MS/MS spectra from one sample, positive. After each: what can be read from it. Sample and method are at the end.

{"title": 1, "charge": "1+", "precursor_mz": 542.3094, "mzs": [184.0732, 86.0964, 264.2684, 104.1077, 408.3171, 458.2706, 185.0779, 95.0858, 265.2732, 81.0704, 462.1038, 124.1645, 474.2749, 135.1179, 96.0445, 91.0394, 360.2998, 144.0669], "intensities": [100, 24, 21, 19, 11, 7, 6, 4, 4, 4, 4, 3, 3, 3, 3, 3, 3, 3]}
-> Best ion formula, uncertain: C24H49NO10P+. This scan alone may not settle the call. Retention time: 4.7 min.
Peaks:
  264.2684 = C18H34N+
  184.0732 = C5H15NO4P+
  104.1077 = C5H14NO+
  95.0858 = C7H11+
  86.0964 = C5H12N+

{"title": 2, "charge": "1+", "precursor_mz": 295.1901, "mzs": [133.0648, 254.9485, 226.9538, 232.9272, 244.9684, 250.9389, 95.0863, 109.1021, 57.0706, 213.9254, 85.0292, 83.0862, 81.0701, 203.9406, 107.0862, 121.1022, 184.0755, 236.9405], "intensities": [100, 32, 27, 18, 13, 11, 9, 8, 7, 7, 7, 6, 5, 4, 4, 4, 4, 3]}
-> The ion is C17H27O4+. This scan alone may not settle the call. Much of the strong signal is not assigned to this ion. Retention time: 4.7 min.

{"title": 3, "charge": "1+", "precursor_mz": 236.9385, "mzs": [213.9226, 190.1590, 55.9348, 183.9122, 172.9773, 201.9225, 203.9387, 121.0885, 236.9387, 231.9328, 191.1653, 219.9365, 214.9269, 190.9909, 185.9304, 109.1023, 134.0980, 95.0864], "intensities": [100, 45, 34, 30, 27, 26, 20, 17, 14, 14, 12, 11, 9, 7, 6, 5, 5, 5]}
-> Reads as iron adduct ion (FeC4H7NO5S+). Retention time: 4.7 min.

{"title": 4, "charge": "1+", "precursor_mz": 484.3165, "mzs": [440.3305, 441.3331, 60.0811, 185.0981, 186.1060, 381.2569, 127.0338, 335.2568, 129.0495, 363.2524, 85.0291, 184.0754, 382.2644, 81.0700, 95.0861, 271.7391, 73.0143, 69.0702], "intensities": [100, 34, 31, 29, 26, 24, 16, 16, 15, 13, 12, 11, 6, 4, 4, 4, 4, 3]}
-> Best ion formula, uncertain: C25H46N3O4S+. Retention time: 4.7 min.
Candidates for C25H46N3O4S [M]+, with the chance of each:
  CCCCCCCCCCCCCCC(Sc1ncc(CC(C(=O)O)[N+](C)(C)C)[nH]1)C(=O)O (in silico): 0.14
  not listed: 0.86
Peaks:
  440.3305 = C24H46N3O2S+
  381.2569 = C21H37N2O2S+
  363.2524 = C22H35O4+
  335.2568 = C21H35O3+
  186.1060 = C8H16N3S+
  95.0861 = C7H11+
  85.0291 = C4H5O2+
  81.0700 = C6H9+
  60.0811 = C3H10N+

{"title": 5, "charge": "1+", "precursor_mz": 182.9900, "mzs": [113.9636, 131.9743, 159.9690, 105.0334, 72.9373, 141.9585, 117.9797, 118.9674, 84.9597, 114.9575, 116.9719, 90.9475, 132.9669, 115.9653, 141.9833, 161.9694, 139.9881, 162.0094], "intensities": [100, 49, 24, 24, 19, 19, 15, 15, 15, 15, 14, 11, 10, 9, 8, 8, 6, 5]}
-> Reads as inorganic or metal-containing ion. Retention time: 4.8 min.

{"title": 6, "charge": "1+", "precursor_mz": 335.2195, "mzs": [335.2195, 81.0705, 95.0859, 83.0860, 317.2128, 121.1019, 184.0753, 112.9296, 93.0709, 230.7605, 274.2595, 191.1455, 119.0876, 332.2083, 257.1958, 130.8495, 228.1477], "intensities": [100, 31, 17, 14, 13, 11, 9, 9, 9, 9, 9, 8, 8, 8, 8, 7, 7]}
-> C18H32NaO4+; most likely C18H32O4 as [M+Na]+. No structure assigned. This scan alone may not settle the call. Retention time: 4.8 min.
Peaks:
  335.2195 = precursor
  121.1019 = C9H13+
  95.0859 = C7H11+
  93.0709 = C7H9+
  83.0860 = C6H11+
  81.0705 = C6H9+

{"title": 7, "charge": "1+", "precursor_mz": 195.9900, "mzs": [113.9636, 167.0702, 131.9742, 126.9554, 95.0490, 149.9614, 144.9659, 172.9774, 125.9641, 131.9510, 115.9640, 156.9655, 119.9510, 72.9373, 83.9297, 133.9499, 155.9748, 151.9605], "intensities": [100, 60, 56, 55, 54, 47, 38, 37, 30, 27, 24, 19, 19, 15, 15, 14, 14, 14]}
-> Reads as inorganic or metal-containing ion. Retention time: 4.8 min.

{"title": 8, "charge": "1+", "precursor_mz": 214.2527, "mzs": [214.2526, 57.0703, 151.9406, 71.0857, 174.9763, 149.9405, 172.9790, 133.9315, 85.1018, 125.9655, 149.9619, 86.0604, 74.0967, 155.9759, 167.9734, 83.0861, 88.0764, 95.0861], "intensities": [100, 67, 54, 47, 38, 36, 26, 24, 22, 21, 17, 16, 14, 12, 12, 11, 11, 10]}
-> The ion is C14H32N+. Much of the strong signal is not assigned to this ion. Retention time: 4.8 min.

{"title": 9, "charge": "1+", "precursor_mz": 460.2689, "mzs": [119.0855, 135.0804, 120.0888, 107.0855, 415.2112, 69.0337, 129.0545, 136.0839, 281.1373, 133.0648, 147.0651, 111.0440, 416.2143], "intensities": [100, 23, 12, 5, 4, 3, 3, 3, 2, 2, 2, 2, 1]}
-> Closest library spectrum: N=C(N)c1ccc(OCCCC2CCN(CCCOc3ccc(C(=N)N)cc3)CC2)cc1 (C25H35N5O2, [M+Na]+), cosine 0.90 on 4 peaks; too weak to name it. No formula scored well. By mass alone: 119.0855 C9H11+. Retention time: 4.8 min.

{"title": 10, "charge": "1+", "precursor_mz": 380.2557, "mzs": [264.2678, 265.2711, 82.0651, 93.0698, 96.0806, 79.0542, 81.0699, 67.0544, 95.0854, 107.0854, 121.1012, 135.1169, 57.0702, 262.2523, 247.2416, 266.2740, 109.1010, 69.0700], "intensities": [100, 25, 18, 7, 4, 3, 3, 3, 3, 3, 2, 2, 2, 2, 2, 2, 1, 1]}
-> Probably SPBP 18:1;O2, C18H38NO5P, as [M+H]+. Retention time: 4.8 min.

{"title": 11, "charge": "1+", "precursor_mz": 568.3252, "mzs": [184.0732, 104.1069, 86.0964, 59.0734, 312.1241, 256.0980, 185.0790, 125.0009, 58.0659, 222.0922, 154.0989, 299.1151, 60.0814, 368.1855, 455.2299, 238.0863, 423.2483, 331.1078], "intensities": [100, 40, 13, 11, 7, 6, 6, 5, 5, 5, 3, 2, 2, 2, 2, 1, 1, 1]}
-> A weak lead: PC 18:1;O2, C26H50NO10P, [M+H]+. Retention time: 4.8 min.
Peaks:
  312.1241 = C18H18NO4+
  256.0980 = C15H14NO3+
  222.0922 = C15H12NO+
  184.0732 = C5H15NO4P+
  125.0009 = C2H6O4P+
  104.1069 = C5H14NO+
  86.0964 = C5H12N+
  58.0659 = C3H8N+

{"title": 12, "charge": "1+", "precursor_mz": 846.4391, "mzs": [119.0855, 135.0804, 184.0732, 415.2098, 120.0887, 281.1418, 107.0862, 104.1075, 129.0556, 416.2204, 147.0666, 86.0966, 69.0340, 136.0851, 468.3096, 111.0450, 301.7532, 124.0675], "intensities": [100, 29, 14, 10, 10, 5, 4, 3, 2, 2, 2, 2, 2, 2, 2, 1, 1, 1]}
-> Best ion formula, uncertain: C48H64NO12+. This ion alone may not settle the call. Retention time: 4.8 min.
Peaks:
  415.2098 = C24H31O6+
  135.0804 = C9H11O+
  119.0855 = C9H11+
  107.0862 = C8H11+

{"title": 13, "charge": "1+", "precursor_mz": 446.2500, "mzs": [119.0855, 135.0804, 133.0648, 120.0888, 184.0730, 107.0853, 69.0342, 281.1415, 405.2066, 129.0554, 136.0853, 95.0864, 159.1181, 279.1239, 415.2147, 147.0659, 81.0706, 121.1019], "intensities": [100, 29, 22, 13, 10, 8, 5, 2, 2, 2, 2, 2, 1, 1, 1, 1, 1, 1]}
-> C25H36NO6+; most likely C25H32O6 as [M+NH4]+. No structure assigned. Retention time: 4.8 min.
Candidates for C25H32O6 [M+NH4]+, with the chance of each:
  Cc1ccc(C2OC(C(O)CO)C3OC(c4ccc(C)c(C)c4)OC(C)C3O2)cc1C: 0.13
  Cc1ccc(C2OC3COC(c4ccc(C(C)C)cc4)OC3C(C(O)CO)O2)cc1C: 0.09
  Cc1ccc(C2OCC3OC(c4ccc(C(C)C)cc4)OC(C(O)CO)C3O2)cc1C: 0.05
  not listed: 0.73
Peaks:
  135.0804 = C9H11O+
  133.0648 = C9H9O+
  119.0855 = C9H11+
  107.0853 = C8H11+
  69.0342 = C4H5O+

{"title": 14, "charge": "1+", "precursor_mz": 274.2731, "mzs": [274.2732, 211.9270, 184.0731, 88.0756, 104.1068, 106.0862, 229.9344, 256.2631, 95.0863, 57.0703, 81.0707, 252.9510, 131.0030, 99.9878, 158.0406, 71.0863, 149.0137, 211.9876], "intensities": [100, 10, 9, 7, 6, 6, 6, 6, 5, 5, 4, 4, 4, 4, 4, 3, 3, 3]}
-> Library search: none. No formula scored well. Neutral losses: H2O to 256.2631. By mass alone: 106.0862 C4H12NO2+, 104.1068 C5H14NO+, 88.0756 C4H10NO+, 71.0863 C5H11+, 57.0703 C4H9+. Retention time: 4.8 min.

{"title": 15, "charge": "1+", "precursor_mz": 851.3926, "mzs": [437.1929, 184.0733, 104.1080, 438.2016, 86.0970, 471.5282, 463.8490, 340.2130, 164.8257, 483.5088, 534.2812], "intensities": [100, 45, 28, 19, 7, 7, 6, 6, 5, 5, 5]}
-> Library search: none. No formula scored well. By mass alone: 104.1080 C5H14NO+, 86.0970 C5H12N+. Retention time: 4.8 min.

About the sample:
Organism or sample type: Homo sapiens
MS platform: Q Exactive
Preparation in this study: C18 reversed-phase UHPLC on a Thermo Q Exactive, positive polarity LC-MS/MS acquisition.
Material: blood plasma
Method: C18 RP-UHPLC, positive mode, Q Exactive
Title: ONR HumanStudy
MassIVE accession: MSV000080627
